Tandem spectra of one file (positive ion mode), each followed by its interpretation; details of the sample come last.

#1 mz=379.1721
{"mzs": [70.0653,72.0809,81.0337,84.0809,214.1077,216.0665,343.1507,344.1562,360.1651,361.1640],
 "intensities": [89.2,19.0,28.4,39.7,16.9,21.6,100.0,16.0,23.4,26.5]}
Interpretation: Neutral losses: 2 H2O to 343.1507. Candidate ion formulas, none certain: C15H27N2O9+ 0.85. If right, neutral C15H26N2O9, [M+H]+. If C15H27N2O9+: peaks explained: 343.1507 C15H23N2O7+, 216.0665 C12H10NO3+, 214.1077 C10H16NO4+, 84.0809 C5H10N+, 81.0337 C5H5O+, 72.0809 C4H10N+, 70.0653 C4H8N+. Observed at 565 s. Collision energy 53.

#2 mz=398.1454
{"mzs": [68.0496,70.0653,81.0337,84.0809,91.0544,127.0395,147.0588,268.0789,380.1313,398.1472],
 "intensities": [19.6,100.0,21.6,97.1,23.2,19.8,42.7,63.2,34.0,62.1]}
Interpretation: Low-mass fragments fit 127.0395 C6H7O3+, 91.0544 C7H7+, 84.0809 C5H10N+, 81.0337 C5H5O+, 70.0653 C4H8N+, 68.0496 C4H6N+. Observed at 569 s. Collision energy 53.

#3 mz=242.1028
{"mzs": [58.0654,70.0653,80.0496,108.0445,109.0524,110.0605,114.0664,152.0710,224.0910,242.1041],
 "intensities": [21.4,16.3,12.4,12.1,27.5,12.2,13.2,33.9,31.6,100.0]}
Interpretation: Likely formula C11H15NO5 ([M+H]+, ion C11H16NO5+). Confidence 0.84. Observed at 568 s. Collision energy 53.
Fragment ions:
- 58.0654 C3H8N+
- 70.0653 C4H8N+
- 80.0496 C5H6N+
- 108.0445 C6H6NO+
- 109.0524 C6H7NO+•
- 110.0605 C6H8NO+
- 152.0710 C8H10NO2+ (C3H6O3 lost)
- 242.1041 C11H16NO5+ precursor
Structure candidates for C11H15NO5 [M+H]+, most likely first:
- OCC1OC(Nc2ccc(O)cc2)C(O)C1O (in silico) 13%
- 2-(4-hydroxyanilino)oxane-3,4,5-triol, Oc1ccc(NC2OCC(O)C(O)C2O)cc1 3%
- 2-(3-hydroxyanilino)-5-(hydroxymethyl)oxolane-3,4-diol, OCC1OC(Nc2cccc(O)c2)C(O)C1O 3%
- something else 81%

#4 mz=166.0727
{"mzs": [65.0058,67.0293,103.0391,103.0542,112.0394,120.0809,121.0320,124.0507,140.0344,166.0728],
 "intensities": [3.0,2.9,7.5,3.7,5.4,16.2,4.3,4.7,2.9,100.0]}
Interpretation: Best ion formula, uncertain: C6H8N5O+. This spectrum alone may not be enough to confirm it. Observed at 564 s. Collision energy 53.

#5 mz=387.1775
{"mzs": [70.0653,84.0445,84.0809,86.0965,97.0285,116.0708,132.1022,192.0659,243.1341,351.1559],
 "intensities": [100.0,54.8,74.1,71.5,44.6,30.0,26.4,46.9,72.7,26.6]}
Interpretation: Neutral losses: 2 H2O to 351.1559. Candidate ion formulas, none certain: C17H27N2O8+ 0.81. If right, neutral C17H26N2O8, [M+H]+. If C17H27N2O8+: assigned ions: 351.1559 C17H23N2O6+, 243.1341 C11H19N2O4+, 192.0659 C10H10NO3+, 132.1022 C6H14NO2+, 116.0708 C5H10NO2+, 97.0285 C5H5O2+, 86.0965 C5H12N+, 84.0809 C5H10N+, 84.0445 C4H6NO+, 70.0653 C4H8N+. Observed at 565 s. Collision energy 53.

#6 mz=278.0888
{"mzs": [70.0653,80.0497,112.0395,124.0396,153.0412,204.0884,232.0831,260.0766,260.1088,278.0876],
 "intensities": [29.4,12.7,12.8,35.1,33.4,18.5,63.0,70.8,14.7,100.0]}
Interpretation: Neutral losses: CH2O2 to 232.0831, C2H2O3 to 204.0884. Low-mass fragments fit 124.0396 C6H6NO2+, 112.0395 C5H6NO2+, 80.0497 C5H6N+, 70.0653 C4H8N+. Observed at 568 s. Collision energy 53.

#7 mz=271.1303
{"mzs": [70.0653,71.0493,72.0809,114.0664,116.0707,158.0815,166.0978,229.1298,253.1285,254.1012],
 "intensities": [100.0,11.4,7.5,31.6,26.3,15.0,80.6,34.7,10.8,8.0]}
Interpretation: Low-mass fragments fit 158.0815 C7H12NO3+, 116.0707 C5H10NO2+, 114.0664 C4H8N3O+, 72.0809 C4H10N+, 71.0493 C4H7O+, 70.0653 C4H8N+. The spectrum may be mixed. Observed at 565 s. Collision energy 53.

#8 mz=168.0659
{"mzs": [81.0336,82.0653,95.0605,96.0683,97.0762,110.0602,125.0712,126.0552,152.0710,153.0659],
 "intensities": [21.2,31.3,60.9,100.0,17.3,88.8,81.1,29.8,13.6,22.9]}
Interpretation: Best ion formula, uncertain: C8H10NO3+. Much of the strong signal is not assigned to this ion. Observed at 564 s. Collision energy 53.

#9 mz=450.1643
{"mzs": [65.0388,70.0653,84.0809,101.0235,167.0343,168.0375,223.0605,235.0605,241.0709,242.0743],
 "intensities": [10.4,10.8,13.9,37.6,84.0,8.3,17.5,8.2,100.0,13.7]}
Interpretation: Low-mass fragments fit 101.0235 C4H5O3+, 84.0809 C5H10N+, 70.0653 C4H8N+, 65.0388 C5H5+. Candidate ion formulas, none certain: C17H29N3O9P+ 0.45. Observed at 563 s. Collision energy 53.

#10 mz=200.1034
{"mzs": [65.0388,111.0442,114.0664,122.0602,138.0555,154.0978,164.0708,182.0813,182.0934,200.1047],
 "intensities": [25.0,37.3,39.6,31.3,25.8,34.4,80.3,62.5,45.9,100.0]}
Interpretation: Best ion formula, uncertain: C8H14N3O3+. Confidence 0.59. The spectrum may be mixed. Observed at 567 s. Collision energy 53.
Fragment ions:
- 65.0388 C5H5+
- 111.0442 C6H7O2+ (C2H7N3O lost)
- 114.0664 C4H8N3O+ (C4H6O2 lost)
- 122.0602 C7H8NO+ (CH6N2O2 lost)
- 138.0555 C7H8NO2+ (CH6N2O lost)
- 154.0978 C7H12N3O+ (CH2O2 lost)
- 182.0934 C8H12N3O2+ (H2O lost)
- 200.1047 C8H14N3O3+ precursor

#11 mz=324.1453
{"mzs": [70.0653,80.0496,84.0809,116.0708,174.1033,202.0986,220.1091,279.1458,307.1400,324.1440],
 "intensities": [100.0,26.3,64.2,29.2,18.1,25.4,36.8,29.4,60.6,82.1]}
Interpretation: Low-mass fragments fit 174.1033 C10H12N3+, 116.0708 C5H10NO2+, 84.0809 C5H10N+, 80.0496 C5H6N+, 70.0653 C4H8N+. The spectrum may be mixed. Observed at 565 s. Collision energy 53.

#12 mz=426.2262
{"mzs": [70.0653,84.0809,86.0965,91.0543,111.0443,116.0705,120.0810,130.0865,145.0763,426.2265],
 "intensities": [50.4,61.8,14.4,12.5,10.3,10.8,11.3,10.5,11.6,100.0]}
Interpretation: Low-mass fragments fit 145.0763 C9H9N2+, 130.0865 C6H12NO2+, 120.0810 C8H10N+, 116.0705 C5H10NO2+, 111.0443 C6H7O2+, 91.0543 C7H7+, 86.0965 C5H12N+, 84.0809 C5H10N+, 70.0653 C4H8N+. Observed at 569 s. Collision energy 53.

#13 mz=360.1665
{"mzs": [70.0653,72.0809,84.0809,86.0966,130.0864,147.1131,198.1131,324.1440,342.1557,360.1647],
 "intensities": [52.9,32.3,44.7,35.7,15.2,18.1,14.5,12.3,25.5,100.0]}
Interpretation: Best ion formula, uncertain: C16H26NO8+. Confidence 0.63. Observed at 562 s. Collision energy 53.
Fragment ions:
- 70.0653 C4H8N+
- 72.0809 C4H10N+
- 84.0809 C5H10N+
- 86.0966 C5H12N+
- 130.0864 C6H12NO2+
- 198.1131 C10H16NO3+
- 324.1440 C16H22NO6+ (2 H2O lost)
- 342.1557 C16H24NO7+ (H2O lost)
- 360.1647 C16H26NO8+ precursor

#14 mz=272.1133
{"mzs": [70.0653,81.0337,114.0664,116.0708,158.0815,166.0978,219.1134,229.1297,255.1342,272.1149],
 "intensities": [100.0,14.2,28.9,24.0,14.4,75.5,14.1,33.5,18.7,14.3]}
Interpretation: Best ion formula, uncertain: C12H18NO6+. This spectrum alone may not be enough to confirm it. The spectrum may be mixed. Observed at 565 s. Collision energy 53.

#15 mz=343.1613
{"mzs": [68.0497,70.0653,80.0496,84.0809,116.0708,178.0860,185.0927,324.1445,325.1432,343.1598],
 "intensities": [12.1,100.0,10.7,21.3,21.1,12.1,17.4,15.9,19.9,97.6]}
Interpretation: Low-mass fragments fit 116.0708 C5H10NO2+, 84.0809 C5H10N+, 80.0496 C5H6N+, 70.0653 C4H8N+, 68.0497 C4H6N+. Candidate ion formulas, none certain: C14H23N4O6+ 0.14. The spectrum may be mixed. Observed at 569 s. Collision energy 53.

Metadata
Organism listed for the study: Mus musculus
MS platform: Thermo Q Exactive Orbitrap
Run details: material: Feces; chromatography: HILIC; Merck SeQuant ZIC-pHILIC (150 x 2.1mm,5um)
Study: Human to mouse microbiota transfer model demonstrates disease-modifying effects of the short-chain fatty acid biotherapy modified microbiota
